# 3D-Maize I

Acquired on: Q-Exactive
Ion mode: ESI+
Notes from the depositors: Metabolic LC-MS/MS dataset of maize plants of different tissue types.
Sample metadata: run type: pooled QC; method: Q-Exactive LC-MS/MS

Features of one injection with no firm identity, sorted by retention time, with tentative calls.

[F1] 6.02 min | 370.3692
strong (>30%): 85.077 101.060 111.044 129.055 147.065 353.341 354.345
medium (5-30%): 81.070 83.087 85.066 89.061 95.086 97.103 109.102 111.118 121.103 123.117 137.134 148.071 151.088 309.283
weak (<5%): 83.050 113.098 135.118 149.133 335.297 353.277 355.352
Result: Low-mass fragments fit 129.055 C6H9O3+, 123.117 C9H15+, 111.044 C6H7O2+, 109.102 C8H13+, 101.060 C5H9O2+, 95.086 C7H11+, 85.077 C4H9N2+, 81.070 C6H9+. No formula scored well. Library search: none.

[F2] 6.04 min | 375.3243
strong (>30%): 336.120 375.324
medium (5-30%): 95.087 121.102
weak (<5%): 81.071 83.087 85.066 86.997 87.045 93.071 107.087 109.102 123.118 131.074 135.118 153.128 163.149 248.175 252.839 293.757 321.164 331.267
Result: Low-mass fragments fit 163.149 C12H19+, 153.128 C10H17O+. No formula scored well. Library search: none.

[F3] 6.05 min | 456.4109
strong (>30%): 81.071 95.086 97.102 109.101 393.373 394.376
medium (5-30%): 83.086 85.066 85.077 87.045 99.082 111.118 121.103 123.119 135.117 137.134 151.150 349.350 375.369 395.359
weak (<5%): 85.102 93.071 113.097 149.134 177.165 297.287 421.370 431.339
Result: Low-mass fragments fit 135.117 C10H15+, 109.101 C8H13+, 97.102 C7H13+, 95.086 C7H11+, 83.086 C6H11+. No formula scored well. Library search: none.

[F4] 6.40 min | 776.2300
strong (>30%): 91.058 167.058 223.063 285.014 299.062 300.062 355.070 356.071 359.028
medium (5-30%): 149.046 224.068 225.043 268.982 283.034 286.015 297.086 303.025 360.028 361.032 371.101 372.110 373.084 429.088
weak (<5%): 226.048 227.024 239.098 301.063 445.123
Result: Reads as siloxane background ion. (p = 0.95)

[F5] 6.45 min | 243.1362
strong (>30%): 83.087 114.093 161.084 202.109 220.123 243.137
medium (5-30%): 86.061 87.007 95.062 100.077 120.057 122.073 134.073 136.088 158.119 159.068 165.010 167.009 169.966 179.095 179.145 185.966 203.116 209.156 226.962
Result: Tentative composition C12H15N6+. Another ion of the same compound would help confirm this.

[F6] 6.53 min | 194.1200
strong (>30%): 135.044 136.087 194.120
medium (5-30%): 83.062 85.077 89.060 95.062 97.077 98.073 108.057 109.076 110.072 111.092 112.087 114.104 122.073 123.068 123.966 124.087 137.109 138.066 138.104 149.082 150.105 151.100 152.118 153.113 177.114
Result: Low-mass fragments fit 89.060 C4H9O2+. Often a marker: 89.060 (polyethylene glycol unit); isomers are possible. No formula scored well. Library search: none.

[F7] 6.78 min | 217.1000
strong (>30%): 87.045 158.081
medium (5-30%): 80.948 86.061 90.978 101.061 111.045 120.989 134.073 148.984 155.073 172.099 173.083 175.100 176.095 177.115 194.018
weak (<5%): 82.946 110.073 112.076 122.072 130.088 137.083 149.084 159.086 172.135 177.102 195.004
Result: Low-mass fragments fit 87.045 C4H7O2+, 86.061 C4H8NO+. No formula scored well. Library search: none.

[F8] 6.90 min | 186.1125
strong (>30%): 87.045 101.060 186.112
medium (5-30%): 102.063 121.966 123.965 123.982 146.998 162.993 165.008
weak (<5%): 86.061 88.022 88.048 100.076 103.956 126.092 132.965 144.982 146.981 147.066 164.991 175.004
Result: Tentative composition C9H16NO3+. Another ion of the same compound would help confirm this. (p = 0.86).
Peak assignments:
  186.112: C9H16NO3+ (precursor)
  101.060: C5H9O2+
  100.076: C5H10NO+
  87.045: C4H7O2+

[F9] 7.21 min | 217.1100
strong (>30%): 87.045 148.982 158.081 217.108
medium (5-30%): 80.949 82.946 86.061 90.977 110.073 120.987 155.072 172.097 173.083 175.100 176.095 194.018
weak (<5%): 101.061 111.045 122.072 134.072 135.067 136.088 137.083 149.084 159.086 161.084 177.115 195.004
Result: Low-mass fragments fit 173.083 C9H9N4+, 86.061 C4H8NO+. No formula scored well. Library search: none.

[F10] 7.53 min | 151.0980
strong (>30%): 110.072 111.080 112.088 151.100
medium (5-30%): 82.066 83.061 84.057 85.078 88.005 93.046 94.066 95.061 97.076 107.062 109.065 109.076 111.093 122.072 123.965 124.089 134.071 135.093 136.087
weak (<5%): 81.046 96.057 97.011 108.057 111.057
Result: Precursor loses NH3 to 134.071, HCN to 124.089. Candidate ion formulas, none certain: C7H11N4+ (70% of fragment height). Assuming C7H11N4+: fragment formulas: 134.071 C7H8N3+, 122.072 C6H8N3+, 112.088 C5H10N3+, 110.072 C5H8N3+, 109.076 C6H9N2+, 97.076 C5H9N2+, 95.061 C5H7N2+, 94.066 C6H8N+, 83.061 C4H7N2+, 82.066 C5H8N+. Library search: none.

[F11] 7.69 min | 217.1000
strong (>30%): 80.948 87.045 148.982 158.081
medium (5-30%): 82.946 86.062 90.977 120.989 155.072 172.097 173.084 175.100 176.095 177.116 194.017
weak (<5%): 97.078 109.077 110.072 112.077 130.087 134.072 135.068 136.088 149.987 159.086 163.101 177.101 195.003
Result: Low-mass fragments fit 87.045 C4H7O2+. No formula scored well. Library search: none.

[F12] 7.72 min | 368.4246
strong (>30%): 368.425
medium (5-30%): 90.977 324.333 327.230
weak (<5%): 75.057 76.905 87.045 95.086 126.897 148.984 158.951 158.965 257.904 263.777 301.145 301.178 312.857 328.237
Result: Tentative composition C25H54N+. A better scan would help confirm this.

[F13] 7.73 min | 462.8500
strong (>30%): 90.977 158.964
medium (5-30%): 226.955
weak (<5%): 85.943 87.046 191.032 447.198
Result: Probably not a sample metabolite as such: salt cluster ion, C4H8O10Cl2Na6K+. (p = 0.87)

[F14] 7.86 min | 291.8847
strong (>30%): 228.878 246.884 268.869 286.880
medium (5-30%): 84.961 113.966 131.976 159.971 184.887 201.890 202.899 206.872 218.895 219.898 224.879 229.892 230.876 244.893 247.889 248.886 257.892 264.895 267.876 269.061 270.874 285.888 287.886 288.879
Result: Reads as inorganic or metal-containing ion. (p = 0.80)

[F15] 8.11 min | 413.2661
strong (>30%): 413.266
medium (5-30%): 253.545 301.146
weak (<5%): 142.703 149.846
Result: Ion formula C24H38NaO4+; adduct and structure open. A better scan would help confirm this.

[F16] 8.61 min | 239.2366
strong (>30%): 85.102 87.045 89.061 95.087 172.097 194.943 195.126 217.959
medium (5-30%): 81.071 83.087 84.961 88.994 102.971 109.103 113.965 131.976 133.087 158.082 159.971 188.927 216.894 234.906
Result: Tentative composition C16H31O+. This spectrum alone may not be enough to confirm it. Much of the strong signal is not assigned to this ion.
